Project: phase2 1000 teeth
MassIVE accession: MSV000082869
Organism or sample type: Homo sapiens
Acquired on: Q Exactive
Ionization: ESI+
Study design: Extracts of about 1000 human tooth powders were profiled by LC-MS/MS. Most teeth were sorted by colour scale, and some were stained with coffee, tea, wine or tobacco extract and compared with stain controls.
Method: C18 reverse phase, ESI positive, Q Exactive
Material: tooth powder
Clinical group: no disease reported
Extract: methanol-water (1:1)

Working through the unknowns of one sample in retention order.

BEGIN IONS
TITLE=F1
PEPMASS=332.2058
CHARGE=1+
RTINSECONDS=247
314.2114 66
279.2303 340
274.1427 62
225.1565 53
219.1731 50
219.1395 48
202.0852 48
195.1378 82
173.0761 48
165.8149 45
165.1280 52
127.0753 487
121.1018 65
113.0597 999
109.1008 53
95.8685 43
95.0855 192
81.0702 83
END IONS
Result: Best ion formula, uncertain: C16H30NO6+.
Peaks: 81.0702 C6H9+; 95.0855 C7H11+; 109.1008 C8H13+; 113.0597 C6H9O2+; 121.1018 C9H13+; 127.0753 C7H11O2+; 165.1280 C11H17O+; 195.1378 C12H19O2+

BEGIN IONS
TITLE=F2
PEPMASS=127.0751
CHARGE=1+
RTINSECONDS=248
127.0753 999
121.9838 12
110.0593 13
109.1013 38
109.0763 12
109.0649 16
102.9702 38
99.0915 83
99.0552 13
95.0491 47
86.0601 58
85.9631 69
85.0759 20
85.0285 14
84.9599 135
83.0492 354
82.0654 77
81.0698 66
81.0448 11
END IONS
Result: Composition C7H11O2+; not identified further.

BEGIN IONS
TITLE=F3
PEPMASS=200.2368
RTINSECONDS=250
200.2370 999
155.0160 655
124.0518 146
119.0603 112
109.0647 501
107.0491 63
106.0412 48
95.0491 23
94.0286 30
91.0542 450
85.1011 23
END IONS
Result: Best ion formula, uncertain: C13H30N+.

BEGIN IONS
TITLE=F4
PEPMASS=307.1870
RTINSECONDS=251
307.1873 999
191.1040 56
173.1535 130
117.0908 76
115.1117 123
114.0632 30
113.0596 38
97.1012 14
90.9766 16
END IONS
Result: Likely formula C16H28O4 ([M+Na]+, ion C16H28NaO4+). This ion alone may not settle the call.
Peaks: 97.1012 C7H13+; 113.0596 C6H9O2+; 115.1117 C7H15O+; 117.0908 C6H13O2+; 173.1535 C10H21O2+; 191.1040 C10H16NaO2+; 307.1873 C16H28NaO4+ (precursor)

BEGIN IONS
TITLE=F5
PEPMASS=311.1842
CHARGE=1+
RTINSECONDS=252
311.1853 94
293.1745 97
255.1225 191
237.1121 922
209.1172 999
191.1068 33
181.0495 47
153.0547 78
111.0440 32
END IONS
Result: Likely formula C17H26O5 ([M+H]+, ion C17H27O5+).
Peaks: 153.0547 C8H9O3+; 181.0495 C9H9O4+; 209.1172 C12H17O3+; 237.1121 C13H17O4+; 255.1225 C13H19O5+; 293.1745 C17H25O4+; 311.1853 C17H27O5+ (precursor)

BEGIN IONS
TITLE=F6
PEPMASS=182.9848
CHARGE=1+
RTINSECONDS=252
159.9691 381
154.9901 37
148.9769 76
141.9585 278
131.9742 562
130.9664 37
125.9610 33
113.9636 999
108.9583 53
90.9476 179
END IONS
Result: Reads as inorganic or metal-containing ion.

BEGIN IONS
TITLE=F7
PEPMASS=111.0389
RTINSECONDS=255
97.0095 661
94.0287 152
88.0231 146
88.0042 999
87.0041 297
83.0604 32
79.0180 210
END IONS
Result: No confident formula. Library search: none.

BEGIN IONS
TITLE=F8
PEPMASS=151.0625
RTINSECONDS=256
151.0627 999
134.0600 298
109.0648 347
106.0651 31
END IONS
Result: Low-mass fragments fit 109.0648 C7H9O+, 106.0651 C7H8N+. No confident formula. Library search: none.

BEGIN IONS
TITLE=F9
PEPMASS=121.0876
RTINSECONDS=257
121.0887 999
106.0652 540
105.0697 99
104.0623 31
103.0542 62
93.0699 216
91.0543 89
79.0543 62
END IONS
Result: Low-mass fragments fit 106.0652 C7H8N+, 105.0697 C8H9+, 93.0699 C7H9+, 91.0543 C7H7+, 79.0543 C6H7+. Possible markers: 91.0543 (benzyl or tropylium). No confident formula. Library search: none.

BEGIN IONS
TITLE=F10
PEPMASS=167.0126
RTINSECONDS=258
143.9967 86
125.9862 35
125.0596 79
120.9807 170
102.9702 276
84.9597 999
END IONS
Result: Reads as inorganic or metal-containing ion.

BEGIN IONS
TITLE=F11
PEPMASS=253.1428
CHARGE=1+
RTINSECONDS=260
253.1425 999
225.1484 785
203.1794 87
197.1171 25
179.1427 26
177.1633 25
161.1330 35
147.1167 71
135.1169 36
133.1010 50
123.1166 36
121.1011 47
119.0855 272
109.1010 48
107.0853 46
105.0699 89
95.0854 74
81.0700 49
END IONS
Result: Likely formula C14H20O4 ([M+H]+, ion C14H21O4+).
Peaks: 81.0700 C6H9+; 95.0854 C7H11+; 105.0699 C8H9+; 107.0853 C8H11+; 109.1010 C8H13+; 119.0855 C9H11+; 121.1011 C9H13+; 123.1166 C9H15+; 133.1010 C10H13+; 135.1169 C10H15+; 147.1167 C11H15+; 161.1330 C12H17+; 225.1484 C13H21O3+; 253.1425 C14H21O4+ (precursor)

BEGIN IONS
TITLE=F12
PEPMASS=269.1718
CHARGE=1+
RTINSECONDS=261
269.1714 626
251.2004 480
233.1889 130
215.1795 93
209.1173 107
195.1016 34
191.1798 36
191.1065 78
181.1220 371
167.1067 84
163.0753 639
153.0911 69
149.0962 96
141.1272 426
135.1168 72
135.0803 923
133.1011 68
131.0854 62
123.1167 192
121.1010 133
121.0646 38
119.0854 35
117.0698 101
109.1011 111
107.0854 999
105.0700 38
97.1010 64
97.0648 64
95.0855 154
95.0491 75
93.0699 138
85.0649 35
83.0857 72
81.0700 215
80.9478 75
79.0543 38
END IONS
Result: Low-mass fragments fit 141.1272 C9H17O+, 97.1010 C7H13+, 83.0857 C6H11+. No confident formula. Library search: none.

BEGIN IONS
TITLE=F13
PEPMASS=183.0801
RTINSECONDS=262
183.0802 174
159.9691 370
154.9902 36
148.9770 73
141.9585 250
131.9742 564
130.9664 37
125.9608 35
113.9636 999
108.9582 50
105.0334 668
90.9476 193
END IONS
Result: Best ion formula, uncertain: C13H11O+. Much of the strong signal is not assigned to this ion.

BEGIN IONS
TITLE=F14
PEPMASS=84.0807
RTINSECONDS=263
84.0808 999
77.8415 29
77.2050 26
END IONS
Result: Composition C5H10N+; not identified further. This scan alone may not settle the call.

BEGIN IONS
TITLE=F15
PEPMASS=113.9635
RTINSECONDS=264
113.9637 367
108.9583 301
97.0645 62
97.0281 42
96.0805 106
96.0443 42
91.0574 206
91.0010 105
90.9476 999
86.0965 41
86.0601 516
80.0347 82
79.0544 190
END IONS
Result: No confident formula. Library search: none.
